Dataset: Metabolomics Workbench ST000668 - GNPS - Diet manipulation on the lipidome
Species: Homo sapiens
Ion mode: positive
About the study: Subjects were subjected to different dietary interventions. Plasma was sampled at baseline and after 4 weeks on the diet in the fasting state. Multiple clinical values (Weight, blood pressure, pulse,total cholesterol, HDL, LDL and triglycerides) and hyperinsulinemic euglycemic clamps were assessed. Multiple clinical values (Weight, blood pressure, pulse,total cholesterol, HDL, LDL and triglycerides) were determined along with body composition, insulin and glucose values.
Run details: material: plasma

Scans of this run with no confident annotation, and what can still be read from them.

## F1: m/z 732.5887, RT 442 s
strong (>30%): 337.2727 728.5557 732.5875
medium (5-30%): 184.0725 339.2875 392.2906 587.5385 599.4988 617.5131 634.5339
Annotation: Best ion formula, uncertain: C41H83NO7P+. Likely class: Glycerophospholipids. (p = 0.85).
Peaks: 184.0725 C5H15NO4P+; 337.2727 C21H37O3+; 339.2875 C21H39O3+; 392.2906 C20H43NO4P+; 587.5385 C39H71O3+; 599.4988 C39H67O4+; 634.5339 C39H73NO3P+ loss of C2H10O4; 732.5875 C41H83NO7P+ (precursor)

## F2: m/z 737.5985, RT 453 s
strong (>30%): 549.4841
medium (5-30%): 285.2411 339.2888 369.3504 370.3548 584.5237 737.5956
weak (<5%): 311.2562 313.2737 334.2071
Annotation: Formula candidates: C43H81N2O7+ (87% of fragment height).

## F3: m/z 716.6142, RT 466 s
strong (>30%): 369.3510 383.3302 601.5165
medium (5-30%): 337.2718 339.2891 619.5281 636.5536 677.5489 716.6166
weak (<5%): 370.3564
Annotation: Formula candidates: C45H82NO5+ (83% of fragment height). The first would be C45H78O5 as [M+NH4]+. Under C45H82NO5+: assigned ions: 636.5536 C39H74NO5+, 619.5281 C39H71O5+, 601.5165 C39H69O4+, 383.3302 C27H43O+, 369.3510 C27H45+, 339.2891 C21H39O3+, 337.2718 C21H37O3+.

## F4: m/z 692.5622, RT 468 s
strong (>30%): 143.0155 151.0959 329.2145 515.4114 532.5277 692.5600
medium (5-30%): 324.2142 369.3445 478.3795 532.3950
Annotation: Best ion formula, uncertain: C45H74NO4+. Another ion of the same compound would help confirm this. (p = 0.58).
Peaks: 151.0959 C6H15O4+; 324.2142 C18H30NO4+; 329.2145 C24H27N+•; 478.3795 C33H50O2+•; 692.5600 C45H74NO4+ (precursor)

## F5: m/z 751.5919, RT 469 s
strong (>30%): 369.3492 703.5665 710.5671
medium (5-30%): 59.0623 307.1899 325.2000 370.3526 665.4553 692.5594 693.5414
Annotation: Best ion formula, uncertain: C47H79N2O5+. Another ion of the same compound would help confirm this. (p = 0.58).
Peaks: 307.1899 C18H27O4+; 325.2000 C18H29O5+; 692.5594 C45H74NO4+ loss of C2H5NO; 693.5414 C45H73O5+ loss of C2H6N2; 710.5671 C45H76NO5+ loss of C2H3N

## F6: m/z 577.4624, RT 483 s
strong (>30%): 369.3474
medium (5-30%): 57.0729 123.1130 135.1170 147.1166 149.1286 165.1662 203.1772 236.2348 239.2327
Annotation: Best ion formula, uncertain: C39H61O3+. Another ion of the same compound would help confirm this.

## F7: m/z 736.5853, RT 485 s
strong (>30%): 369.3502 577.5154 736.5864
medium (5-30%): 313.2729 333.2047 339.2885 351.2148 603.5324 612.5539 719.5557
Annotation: Best ion formula, uncertain: C47H78NO5+. (p = 0.65).
Peaks: 313.2729 C19H37O3+; 333.2047 C20H29O4+; 339.2885 C21H39O3+; 351.2148 C20H31O5+; 369.3502 C27H45+; 577.5154 C37H69O4+; 603.5324 C39H71O4+; 719.5557 C47H75O5+ loss of NH3; 736.5864 C47H78NO5+ (precursor)

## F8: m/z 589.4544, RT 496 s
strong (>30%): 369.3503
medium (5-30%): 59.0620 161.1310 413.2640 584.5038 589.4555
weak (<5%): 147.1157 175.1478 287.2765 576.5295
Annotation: Best ion formula, uncertain: C38H62NaO3+. Another ion of the same compound would help confirm this. (p = 0.79).
Peaks: 147.1157 C11H15+; 161.1310 C12H17+; 589.4555 C38H62NaO3+ (precursor)
